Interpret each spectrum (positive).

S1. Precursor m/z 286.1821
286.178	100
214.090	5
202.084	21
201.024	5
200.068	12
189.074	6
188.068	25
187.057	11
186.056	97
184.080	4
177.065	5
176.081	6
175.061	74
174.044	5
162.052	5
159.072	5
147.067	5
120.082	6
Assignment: Reads as calcium adduct ion (CaC15H29NNa+). Confidence 0.79. Retention 6.2 min.

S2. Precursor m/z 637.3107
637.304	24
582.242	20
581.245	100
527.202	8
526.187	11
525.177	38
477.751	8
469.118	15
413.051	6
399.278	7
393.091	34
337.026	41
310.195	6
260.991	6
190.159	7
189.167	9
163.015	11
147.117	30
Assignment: Best ion formula, uncertain: C33H51O8P2+. Confidence 0.58. Retention 6.2 min.
Ranked candidates for C33H50O8P2 [M+H]+: CC(C)(C)c1ccc(OP2(=O)OCC3(CO2)COP(=O)(Oc2ccc(C(C)(C)C)cc2C(C)(C)C)OC3)c(C(C)(C)C)c1 0.47 | something else 0.53
Peaks: 147.117: C11H15+ | 163.015: C5H8O4P+ | 260.991: C5H11O8P2+ | 393.091: C15H23O8P2+ | 413.051: C17H19O8P2+ | 469.118: C21H27O8P2+ | 525.177: C25H35O8P2+ | 527.202: C25H37O8P2+ | 581.245: C29H43O8P2+ | 637.304: precursor

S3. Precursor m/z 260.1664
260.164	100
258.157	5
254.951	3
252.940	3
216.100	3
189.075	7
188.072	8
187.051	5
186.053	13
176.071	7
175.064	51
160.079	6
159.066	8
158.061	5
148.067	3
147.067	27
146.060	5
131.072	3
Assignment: [M+H]+ of C16H21NO2; best candidate, uncertain: 2-heptyl-3-hydroxy-4(1H)-Quinolone, CCCCCCCc1nc2ccccc2c(O)c1O. Confidence 0.53. Retention 6.2 min.
Ranked candidates for C16H21NO2 [M+H]+: 2-heptyl-3-hydroxy-4(1H)-Quinolone, CCCCCCCc1nc2ccccc2c(O)c1O 0.53 | something else 0.47
Peaks: 146.060: C9H8NO+ | 158.061: C10H8NO+ | 188.072: C11H10NO2+ | 216.100: C13H14NO2+ | 260.164: precursor

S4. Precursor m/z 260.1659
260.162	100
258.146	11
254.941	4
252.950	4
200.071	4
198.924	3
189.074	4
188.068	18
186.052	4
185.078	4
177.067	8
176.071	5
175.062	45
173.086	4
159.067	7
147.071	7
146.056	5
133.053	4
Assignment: C16H22NO2+; most likely C16H21NO2 as [M+H]+. No structure assigned. A better scan would help confirm this. Confidence 0.85. Retention 6.2 min.
Ranked candidates for C16H21NO2 [M+H]+: 2-heptyl-3-hydroxy-4(1H)-Quinolone, CCCCCCCc1nc2ccccc2c(O)c1O 0.29 | something else 0.71
Peaks: 176.071: C10H10NO2+ | 260.162: precursor

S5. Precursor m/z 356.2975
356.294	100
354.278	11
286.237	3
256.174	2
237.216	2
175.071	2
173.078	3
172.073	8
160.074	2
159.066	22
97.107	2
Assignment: Best ion formula, uncertain: C24H38NO+. A better scan would help confirm this. Retention 6.2 min.

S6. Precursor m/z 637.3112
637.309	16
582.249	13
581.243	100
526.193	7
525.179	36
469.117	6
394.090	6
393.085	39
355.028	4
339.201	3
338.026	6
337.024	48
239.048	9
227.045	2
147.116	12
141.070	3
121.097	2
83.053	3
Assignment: [M+H]+ of C33H50O8P2; best candidate, uncertain: CC(C)(C)c1ccc(OP2(=O)OCC3(CO2)COP(=O)(Oc2ccc(C(C)(C)C)cc2C(C)(C)C)OC3)c(C(C)(C)C)c1. A better scan would help confirm this. Confidence 0.57. Retention 6.2 min.
Ranked candidates for C33H50O8P2 [M+H]+: CC(C)(C)c1ccc(OP2(=O)OCC3(CO2)COP(=O)(Oc2ccc(C(C)(C)C)cc2C(C)(C)C)OC3)c(C(C)(C)C)c1 0.57 | something else 0.43
Peaks: 147.116: C11H15+ | 393.085: C15H23O8P2+ | 469.117: C21H27O8P2+ | 525.179: C25H35O8P2+ | 581.243: C29H43O8P2+ | 637.309: precursor

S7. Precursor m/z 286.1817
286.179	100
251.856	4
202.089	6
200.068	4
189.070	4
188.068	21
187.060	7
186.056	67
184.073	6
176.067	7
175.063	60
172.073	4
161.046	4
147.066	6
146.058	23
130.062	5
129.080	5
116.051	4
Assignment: Reads as calcium adduct ion (CaC15H29NNa+). Confidence 0.79. Retention 6.3 min.

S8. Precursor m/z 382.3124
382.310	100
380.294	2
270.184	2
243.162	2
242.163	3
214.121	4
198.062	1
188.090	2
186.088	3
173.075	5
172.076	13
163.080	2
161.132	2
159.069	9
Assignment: C26H40NO+; most likely C26H39NO as [M+H]+. No structure assigned. Likely class: Quinolines and derivatives. A better scan would help confirm this. Confidence 0.93. Retention 6.3 min.
Ranked candidates for C26H39NO [M+H]+: CCCCCCC=CCCCCCCCCCc1cc(=O)c2ccccc2[nH]1 (in silico) 0.11 | something else 0.89
Peaks: 161.132: C12H17+ | 172.076: C11H10NO+ | 214.121: C14H16NO+ | 270.184: C18H24NO+ | 382.310: precursor

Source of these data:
Sample origin: Pseudomonas aeruginosa
Mass spectrometer: microTOF LC
Study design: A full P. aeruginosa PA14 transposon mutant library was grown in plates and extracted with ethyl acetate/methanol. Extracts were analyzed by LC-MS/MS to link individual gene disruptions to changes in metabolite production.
Extract: ethyl acetate/methanol
Genotype: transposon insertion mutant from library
Strain: PA14
Study: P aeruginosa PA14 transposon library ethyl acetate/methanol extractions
